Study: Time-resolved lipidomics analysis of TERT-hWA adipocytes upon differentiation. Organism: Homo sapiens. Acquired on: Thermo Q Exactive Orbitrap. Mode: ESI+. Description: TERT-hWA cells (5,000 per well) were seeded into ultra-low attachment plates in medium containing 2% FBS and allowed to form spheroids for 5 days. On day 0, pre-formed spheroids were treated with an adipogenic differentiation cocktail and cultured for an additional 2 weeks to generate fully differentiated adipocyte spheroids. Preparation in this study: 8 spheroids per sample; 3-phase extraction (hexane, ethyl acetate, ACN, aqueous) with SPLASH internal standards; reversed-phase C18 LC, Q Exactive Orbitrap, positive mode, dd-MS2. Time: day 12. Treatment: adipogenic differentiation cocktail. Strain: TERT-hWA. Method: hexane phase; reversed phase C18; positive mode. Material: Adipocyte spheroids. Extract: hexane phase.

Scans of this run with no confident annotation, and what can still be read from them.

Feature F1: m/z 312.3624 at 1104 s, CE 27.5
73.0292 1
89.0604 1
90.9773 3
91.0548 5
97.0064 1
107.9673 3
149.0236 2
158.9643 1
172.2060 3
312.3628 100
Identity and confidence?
Tentative composition C21H46N+. This spectrum alone may not be enough to confirm it.

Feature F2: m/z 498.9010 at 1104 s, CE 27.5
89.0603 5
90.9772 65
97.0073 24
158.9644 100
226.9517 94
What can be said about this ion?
Reads as salt cluster ion (C7H3O10F6Na6+).

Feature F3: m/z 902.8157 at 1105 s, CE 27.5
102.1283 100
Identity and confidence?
Tentative composition C57H108NO6+. A better scan would help confirm this.
